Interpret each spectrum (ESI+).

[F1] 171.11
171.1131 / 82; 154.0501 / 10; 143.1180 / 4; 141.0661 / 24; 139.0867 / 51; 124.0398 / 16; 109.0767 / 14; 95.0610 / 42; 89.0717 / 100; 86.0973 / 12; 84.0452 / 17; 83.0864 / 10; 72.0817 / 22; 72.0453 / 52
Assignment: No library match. No formula scored well. By mass alone: 89.0717 C3H9N2O+, 86.0973 C5H12N+, 72.0817 C4H10N+. RT 404 s.

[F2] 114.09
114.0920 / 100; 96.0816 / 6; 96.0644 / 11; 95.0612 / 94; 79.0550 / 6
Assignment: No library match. No formula scored well. RT 428 s.

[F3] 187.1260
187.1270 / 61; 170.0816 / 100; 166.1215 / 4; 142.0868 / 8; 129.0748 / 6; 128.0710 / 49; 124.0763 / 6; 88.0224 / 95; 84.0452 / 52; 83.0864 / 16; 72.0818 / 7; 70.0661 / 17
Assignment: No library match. No formula scored well. By mass alone: 83.0864 C6H11+, 72.0818 C4H10N+, 70.0661 C4H8N+. RT 412 s.

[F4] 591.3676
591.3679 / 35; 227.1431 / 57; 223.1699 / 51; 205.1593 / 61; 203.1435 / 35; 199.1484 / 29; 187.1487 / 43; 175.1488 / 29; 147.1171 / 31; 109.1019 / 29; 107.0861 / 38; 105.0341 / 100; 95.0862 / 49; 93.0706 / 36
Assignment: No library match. No formula scored well. By mass alone: 147.1171 C11H15+, 109.1019 C8H13+, 107.0861 C8H11+, 95.0862 C7H11+, 93.0706 C7H9+. RT 387 s.

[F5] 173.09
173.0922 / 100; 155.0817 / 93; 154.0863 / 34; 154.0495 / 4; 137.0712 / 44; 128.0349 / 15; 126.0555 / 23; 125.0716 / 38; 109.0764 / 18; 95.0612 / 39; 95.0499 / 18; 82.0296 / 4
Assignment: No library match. No formula scored well. RT 434 s.

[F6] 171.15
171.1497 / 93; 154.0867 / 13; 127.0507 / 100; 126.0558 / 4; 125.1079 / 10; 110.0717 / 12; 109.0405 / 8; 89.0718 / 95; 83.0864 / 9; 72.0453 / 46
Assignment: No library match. No formula scored well. By mass alone: 125.1079 C7H13N2+, 89.0718 C3H9N2O+, 83.0864 C6H11+, 72.0453 C3H6NO+. RT 469 s.

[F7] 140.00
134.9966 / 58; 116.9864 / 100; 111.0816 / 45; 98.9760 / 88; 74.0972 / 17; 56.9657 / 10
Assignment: Likely inorganic or metal-containing ion. Estimated probability 0.80. RT 462 s.

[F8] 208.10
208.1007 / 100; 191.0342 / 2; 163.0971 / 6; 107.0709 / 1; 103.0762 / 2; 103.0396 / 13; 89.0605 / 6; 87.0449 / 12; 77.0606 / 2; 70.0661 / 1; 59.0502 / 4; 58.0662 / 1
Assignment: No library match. No formula scored well. By mass alone: 103.0762 C5H11O2+, 103.0396 C4H7O3+, 89.0605 C4H9O2+, 87.0449 C4H7O2+, 77.0606 C3H9O2+, 70.0661 C4H8N+, 59.0502 C3H7O+, 58.0662 C3H8N+. RT 386 s.

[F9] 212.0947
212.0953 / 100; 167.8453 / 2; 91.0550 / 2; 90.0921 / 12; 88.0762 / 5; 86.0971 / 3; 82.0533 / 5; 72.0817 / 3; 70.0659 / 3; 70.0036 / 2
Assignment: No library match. No formula scored well. By mass alone: 91.0550 C7H7+, 90.0921 C4H12NO+, 88.0762 C4H10NO+, 86.0971 C5H12N+, 72.0817 C4H10N+, 70.0659 C4H8N+. RT 407 s.

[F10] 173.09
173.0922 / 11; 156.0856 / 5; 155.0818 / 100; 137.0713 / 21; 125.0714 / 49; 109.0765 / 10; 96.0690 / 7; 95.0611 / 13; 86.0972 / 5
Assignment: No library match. No formula scored well. RT 463 s.

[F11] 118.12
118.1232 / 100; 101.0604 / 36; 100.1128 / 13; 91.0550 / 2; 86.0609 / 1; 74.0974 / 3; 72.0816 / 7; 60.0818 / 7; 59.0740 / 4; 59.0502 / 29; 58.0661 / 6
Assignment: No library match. No formula scored well. RT 434 s.

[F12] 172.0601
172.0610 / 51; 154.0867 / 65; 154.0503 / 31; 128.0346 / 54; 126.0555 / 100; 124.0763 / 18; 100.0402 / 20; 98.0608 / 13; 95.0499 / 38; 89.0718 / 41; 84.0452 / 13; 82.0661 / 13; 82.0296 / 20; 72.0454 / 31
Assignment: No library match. No formula scored well. By mass alone: 128.0346 C5H6NO3+, 100.0402 C4H6NO2+, 98.0608 C5H8NO+, 95.0499 C6H7O+, 84.0452 C4H6NO+, 82.0661 C5H8N+, 82.0296 C4H4NO+, 72.0454 C3H6NO+. RT 427 s.

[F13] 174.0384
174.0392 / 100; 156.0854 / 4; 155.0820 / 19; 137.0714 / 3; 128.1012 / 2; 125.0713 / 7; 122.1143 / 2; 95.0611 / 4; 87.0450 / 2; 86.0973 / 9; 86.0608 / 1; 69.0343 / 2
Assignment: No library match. No formula scored well. RT 471 s.

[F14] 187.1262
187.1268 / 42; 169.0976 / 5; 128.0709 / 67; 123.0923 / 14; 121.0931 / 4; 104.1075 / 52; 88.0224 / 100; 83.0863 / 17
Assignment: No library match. No formula scored well. By mass alone: 83.0863 C6H11+. RT 436 s.

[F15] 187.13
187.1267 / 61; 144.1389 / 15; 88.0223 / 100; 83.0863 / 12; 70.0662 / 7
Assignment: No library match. No formula scored well. RT 472 s.

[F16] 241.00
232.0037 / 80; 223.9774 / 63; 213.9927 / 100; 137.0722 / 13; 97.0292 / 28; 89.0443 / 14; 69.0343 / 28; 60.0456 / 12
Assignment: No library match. No formula scored well. By mass alone: 97.0292 C5H5O2+, 69.0343 C4H5O+. RT 398 s.

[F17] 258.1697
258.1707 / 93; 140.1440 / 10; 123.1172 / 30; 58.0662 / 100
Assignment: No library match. No formula scored well. By mass alone: 140.1440 C9H18N+, 123.1172 C9H15+, 58.0662 C3H8N+. RT 474 s.

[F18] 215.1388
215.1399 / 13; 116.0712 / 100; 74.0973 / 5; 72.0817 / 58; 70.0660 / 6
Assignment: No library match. No formula scored well. By mass alone: 116.0712 C5H10NO2+, 72.0817 C4H10N+, 70.0660 C4H8N+. RT 439 s.

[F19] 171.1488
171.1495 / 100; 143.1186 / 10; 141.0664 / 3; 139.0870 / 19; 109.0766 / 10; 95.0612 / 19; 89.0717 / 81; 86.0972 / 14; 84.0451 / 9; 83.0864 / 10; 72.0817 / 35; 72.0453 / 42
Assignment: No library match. No formula scored well. By mass alone: 89.0717 C3H9N2O+, 86.0972 C5H12N+, 84.0451 C4H6NO+, 83.0864 C6H11+, 72.0817 C4H10N+, 72.0453 C3H6NO+. RT 399 s.

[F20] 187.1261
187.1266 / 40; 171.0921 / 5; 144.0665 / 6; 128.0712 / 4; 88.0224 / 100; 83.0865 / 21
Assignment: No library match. No formula scored well. By mass alone: 83.0865 C6H11+. RT 446 s.

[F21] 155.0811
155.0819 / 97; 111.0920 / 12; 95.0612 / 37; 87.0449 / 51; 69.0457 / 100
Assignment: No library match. No formula scored well. By mass alone: 111.0920 C6H11N2+, 95.0612 C5H7N2+, 87.0449 C4H7O2+, 69.0457 C3H5N2+. RT 411 s.

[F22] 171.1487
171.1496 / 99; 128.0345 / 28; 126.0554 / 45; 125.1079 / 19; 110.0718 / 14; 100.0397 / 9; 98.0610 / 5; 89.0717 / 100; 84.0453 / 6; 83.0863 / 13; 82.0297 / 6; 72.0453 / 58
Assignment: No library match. No formula scored well. By mass alone: 125.1079 C7H13N2+, 89.0717 C3H9N2O+, 84.0453 C4H6NO+, 83.0863 C6H11+, 72.0453 C3H6NO+. RT 455 s.

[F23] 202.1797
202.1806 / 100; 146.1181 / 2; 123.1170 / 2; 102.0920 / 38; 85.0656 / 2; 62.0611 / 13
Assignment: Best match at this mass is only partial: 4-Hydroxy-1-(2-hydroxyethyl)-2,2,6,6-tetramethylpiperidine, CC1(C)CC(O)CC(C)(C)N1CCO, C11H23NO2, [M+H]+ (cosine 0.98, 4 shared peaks). No formula scored well. By mass alone: 102.0920 C5H12NO+, 62.0611 C2H8NO+. RT 421 s.

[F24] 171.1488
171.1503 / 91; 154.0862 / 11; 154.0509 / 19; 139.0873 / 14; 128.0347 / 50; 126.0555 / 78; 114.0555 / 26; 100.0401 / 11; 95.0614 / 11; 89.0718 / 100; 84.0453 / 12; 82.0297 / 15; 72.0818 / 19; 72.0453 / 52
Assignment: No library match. No formula scored well. By mass alone: 89.0718 C3H9N2O+, 84.0453 C4H6NO+, 72.0818 C4H10N+, 72.0453 C3H6NO+. RT 420 s.

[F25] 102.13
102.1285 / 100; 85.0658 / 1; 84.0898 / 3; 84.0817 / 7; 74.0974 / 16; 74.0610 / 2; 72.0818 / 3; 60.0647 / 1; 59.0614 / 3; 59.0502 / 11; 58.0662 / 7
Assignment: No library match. No formula scored well. By mass alone: 74.0974 C4H12N+, 72.0818 C4H10N+, 58.0662 C3H8N+. RT 438 s.

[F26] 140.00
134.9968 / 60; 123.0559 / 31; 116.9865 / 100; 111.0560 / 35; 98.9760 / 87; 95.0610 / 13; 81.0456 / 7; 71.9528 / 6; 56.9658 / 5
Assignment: Likely inorganic or metal-containing ion. Estimated probability 0.80. RT 437 s.

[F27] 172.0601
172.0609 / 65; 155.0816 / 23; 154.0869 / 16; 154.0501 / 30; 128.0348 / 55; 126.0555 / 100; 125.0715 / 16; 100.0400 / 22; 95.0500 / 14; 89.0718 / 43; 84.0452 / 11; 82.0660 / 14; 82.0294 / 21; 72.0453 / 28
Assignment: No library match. No formula scored well. By mass alone: 128.0348 C5H6NO3+, 100.0400 C4H6NO2+, 95.0500 C6H7O+, 84.0452 C4H6NO+, 82.0660 C5H8N+, 82.0294 C4H4NO+, 72.0453 C3H6NO+. RT 441 s.

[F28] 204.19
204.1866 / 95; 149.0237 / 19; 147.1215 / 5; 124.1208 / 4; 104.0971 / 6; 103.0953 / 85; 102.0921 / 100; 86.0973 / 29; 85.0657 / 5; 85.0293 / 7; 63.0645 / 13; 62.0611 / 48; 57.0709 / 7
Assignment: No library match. No formula scored well. RT 416 s.

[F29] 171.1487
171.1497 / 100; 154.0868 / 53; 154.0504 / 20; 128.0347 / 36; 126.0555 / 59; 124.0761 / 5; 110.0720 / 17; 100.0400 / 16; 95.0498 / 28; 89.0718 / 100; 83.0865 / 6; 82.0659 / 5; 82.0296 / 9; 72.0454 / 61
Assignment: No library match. No formula scored well. By mass alone: 89.0718 C3H9N2O+, 83.0865 C6H11+, 72.0454 C3H6NO+. RT 433 s.

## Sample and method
Acquired on: Q Exactive
Study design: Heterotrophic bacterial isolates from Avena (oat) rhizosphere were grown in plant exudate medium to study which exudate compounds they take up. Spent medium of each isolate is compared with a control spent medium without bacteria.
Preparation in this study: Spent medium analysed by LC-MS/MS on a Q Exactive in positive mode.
Sample metadata: material: spent medium; method: Q Exactive, positive mode, LC-MS/MS; treatment: no bacteria (control); run type: medium control
Data set: Avena isolates exudates uptake
Tags: Avena, isolates, exudates, uptake
Repository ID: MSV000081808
